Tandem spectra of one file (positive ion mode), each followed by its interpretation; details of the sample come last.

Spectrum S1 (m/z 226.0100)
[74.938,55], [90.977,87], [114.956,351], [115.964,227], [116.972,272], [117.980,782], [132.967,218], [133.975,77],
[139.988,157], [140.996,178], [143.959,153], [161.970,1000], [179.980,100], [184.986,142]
Likely inorganic or metal-containing ion. (p = 0.80). It comes off at 7.1 min.

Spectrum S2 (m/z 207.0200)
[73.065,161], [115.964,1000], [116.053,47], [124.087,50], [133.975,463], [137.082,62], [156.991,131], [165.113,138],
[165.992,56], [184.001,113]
No confident formula. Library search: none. It comes off at 7.0 min.

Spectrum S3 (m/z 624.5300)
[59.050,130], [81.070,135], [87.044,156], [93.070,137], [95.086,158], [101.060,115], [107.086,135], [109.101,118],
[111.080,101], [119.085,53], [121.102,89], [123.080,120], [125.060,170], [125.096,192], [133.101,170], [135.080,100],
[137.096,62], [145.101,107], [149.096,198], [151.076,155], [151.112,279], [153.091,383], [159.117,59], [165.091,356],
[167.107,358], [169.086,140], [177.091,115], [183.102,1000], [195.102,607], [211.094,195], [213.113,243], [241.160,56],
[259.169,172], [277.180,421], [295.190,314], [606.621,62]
By mass alone: 159.117 C12H15+, 151.112 C10H15O+, 149.096 C10H13O+, 145.101 C11H13+, 137.096 C9H13O+, 125.060 C7H9O2+, 119.085 C9H11+, 111.080 C7H11O+, 109.101 C8H13+, 107.086 C8H11+, 101.060 C5H9O2+, 95.086 C7H11+, 93.070 C7H9+, 87.044 C4H7O2+, 81.070 C6H9+, 59.050 C3H7O+. Ranked ion formulas (unconfirmed): C36H70N3O5+ 0.17. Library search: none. It comes off at 6.9 min.

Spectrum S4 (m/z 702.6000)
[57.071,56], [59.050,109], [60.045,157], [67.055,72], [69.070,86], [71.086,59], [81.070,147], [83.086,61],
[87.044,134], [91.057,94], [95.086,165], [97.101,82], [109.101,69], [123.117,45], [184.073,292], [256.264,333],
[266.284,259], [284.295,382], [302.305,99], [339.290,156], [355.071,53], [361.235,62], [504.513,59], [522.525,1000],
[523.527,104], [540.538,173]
By mass alone: 109.101 C8H13+, 97.101 C7H13+, 95.086 C7H11+, 87.044 C4H7O2+, 83.086 C6H11+, 81.070 C6H9+, 71.086 C5H11+, 69.070 C5H9+, 67.055 C5H7+, 60.045 C2H6NO+, 59.050 C3H7O+, 57.071 C4H9+. Ranked ion formulas (unconfirmed): C44H80NO5+ 0.19. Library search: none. It comes off at 6.9 min.

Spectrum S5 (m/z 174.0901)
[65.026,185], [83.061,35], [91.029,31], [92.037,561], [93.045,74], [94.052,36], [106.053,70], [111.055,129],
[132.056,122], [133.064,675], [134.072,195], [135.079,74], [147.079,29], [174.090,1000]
No confident formula. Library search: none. It comes off at 7.0 min.

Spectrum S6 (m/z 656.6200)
[57.034,47] (C3H5O+), [57.070,129] (C4H9+), [59.050,189] (C3H7O+), [60.045,1000] (C2H6NO+), [67.055,50] (C5H7+), [69.070,50] (C5H9+), [71.086,56] (C5H11+), [81.070,147] (C6H9+),
[83.086,66] (C6H11+), [86.060,120] (C4H8NO+), [87.044,123] (C4H7O2+), [95.085,166] (C7H11+), [97.101,49] (C7H13+), [107.086,51] (C8H11+), [109.101,103] (C8H13+), [111.080,42] (C7H11O+),
[111.117,42] (C8H15+), [121.101,63], [131.034,45] (C5H7O4+), [133.101,57], [135.117,54] (C10H15+), [252.269,116] (C17H34N+), [264.268,538] (C18H34N+), [265.252,161] (C18H33O+),
[270.280,131] (C17H36NO+), [282.279,970] (C18H36NO+), [283.282,45], [300.289,299] (C18H38NO2+), [345.242,54], [356.352,50] (C22H46NO2+), [395.367,216], [447.350,45],
[620.593,57], [638.609,495] (C40H80NO4+), [639.612,41]
A weak lead: Cer 40:0;O4, C40H81NO5, [M+H]+. (p = 0.56). It comes off at 7.0 min.

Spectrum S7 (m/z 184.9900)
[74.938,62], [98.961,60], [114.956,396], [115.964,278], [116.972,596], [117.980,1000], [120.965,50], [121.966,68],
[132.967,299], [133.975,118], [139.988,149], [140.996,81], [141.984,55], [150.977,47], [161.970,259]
Likely inorganic or metal-containing ion. (p = 0.80). It comes off at 6.9 min.

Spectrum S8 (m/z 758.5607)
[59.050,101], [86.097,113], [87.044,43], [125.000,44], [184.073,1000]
By mass alone: 86.097 C5H12N+, 59.050 C3H7O+. No confident formula. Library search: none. It comes off at 7.0 min.

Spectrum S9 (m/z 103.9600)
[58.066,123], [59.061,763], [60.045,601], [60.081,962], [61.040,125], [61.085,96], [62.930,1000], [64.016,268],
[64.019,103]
No confident formula. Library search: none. It comes off at 7.0 min.

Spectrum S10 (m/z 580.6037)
[57.070,18] (C4H9+), [59.050,27] (C3H7O+), [67.055,16] (C5H7+), [79.054,13] (C6H7+), [81.070,20] (C6H9+), [85.101,13] (C6H13+), [87.044,160] (C4H7O2+), [95.086,70] (C7H11+),
[97.065,13] (C6H9O+), [109.101,22] (C8H13+), [123.115,15], [125.097,16], [133.101,19], [135.117,17] (C10H15+), [164.921,88], [195.138,27],
[281.295,49], [282.278,144], [291.039,13], [298.346,26] (C20H44N+), [299.304,26], [310.310,70] (C20H40NO+), [311.312,21], [323.787,14],
[376.805,13], [379.276,15], [537.533,17], [580.603,1000] (precursor)
Best ion formula, uncertain: C38H78NO2+. This scan alone may not settle the call. (p = 0.72). It comes off at 7.0 min.

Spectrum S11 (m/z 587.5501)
[57.034,22] (C3H5O+), [59.050,130] (C3H7O+), [63.939,8], [87.044,26] (C4H7O2+), [95.086,15] (C7H11+), [117.091,51] (C6H13O2+), [261.146,69], [275.164,11],
[303.192,41], [388.148,11], [447.235,14], [583.380,15], [587.549,1000] (precursor)
[M+Na]+ of C36H72N2O2; a weak lead is N-[2-(hexadecanoylamino)ethyl]octadecanamide, CCCCCCCCCCCCCCCCCC(=O)NCCNC(=O)CCCCCCCCCCCCCCC or something close to it. Another ion of the same compound would help confirm this. (p = 0.57). It comes off at 7.0 min.

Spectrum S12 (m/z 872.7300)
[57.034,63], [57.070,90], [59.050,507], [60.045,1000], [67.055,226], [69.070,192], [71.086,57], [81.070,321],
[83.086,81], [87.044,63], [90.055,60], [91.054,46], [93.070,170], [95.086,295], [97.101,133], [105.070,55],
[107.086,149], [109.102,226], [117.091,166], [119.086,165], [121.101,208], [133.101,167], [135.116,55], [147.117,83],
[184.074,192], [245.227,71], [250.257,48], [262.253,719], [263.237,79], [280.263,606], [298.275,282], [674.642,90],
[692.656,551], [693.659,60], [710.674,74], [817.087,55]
By mass alone: 147.117 C11H15+, 135.116 C10H15+, 119.086 C9H11+, 109.102 C8H13+, 107.086 C8H11+, 105.070 C8H9+, 97.101 C7H13+, 95.086 C7H11+, 93.070 C7H9+, 90.055 C3H8NO2+, 87.044 C4H7O2+, 83.086 C6H11+, 81.070 C6H9+, 71.086 C5H11+, 69.070 C5H9+, 67.055 C5H7+, 60.045 C2H6NO+, 59.050 C3H7O+, 57.070 C4H9+, 57.034 C3H5O+. No confident formula. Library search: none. It comes off at 7.1 min.

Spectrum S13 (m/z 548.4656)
[59.050,417] (C3H7O+), [81.070,53] (C6H9+), [87.044,1000] (C4H7O2+), [99.044,121] (C5H7O2+), [117.091,131] (C6H13O2+), [133.101,57], [203.129,50], [235.131,353],
[236.136,60]
Best ion formula, uncertain: C34H62NO4+. (p = 0.51). It comes off at 6.9 min.

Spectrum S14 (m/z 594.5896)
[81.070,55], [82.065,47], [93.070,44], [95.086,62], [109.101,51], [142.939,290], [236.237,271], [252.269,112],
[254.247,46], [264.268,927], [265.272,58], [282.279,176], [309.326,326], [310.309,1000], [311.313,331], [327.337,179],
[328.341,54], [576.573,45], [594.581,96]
By mass alone: 109.101 C8H13+, 95.086 C7H11+, 81.070 C6H9+. No confident formula. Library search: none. It comes off at 7.0 min.

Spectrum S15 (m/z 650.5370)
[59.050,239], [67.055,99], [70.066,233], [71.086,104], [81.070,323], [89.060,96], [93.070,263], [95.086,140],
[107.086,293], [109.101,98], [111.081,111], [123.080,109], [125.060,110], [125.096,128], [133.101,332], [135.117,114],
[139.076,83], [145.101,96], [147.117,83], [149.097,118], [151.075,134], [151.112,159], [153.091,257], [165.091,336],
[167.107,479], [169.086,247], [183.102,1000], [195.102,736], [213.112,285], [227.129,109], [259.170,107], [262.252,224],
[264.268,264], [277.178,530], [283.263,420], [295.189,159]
By mass alone: 149.097 C10H13O+, 147.117 C11H15+, 145.101 C11H13+, 135.117 C10H15+, 125.060 C7H9O2+, 111.081 C7H11O+, 109.101 C8H13+, 107.086 C8H11+, 95.086 C7H11+, 93.070 C7H9+, 89.060 C4H9O2+, 81.070 C6H9+, 71.086 C5H11+, 70.066 C4H8N+, 67.055 C5H7+, 59.050 C3H7O+. Commonly read as 70.066 (proline immonium), though other structures fit. No confident formula. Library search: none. It comes off at 7.0 min.

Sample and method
Sample origin: Homo sapiens
Acquired on: Q Exactive
Preparation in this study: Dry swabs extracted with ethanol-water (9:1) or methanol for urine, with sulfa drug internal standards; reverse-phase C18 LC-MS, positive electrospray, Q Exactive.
Material: vagina
Method: C18 positive ESI, Q Exactive
Clinical group: healthy
Extract: ethanol-water (9:1)
Dataset: Amerindians UrbanizationGradient
MassIVE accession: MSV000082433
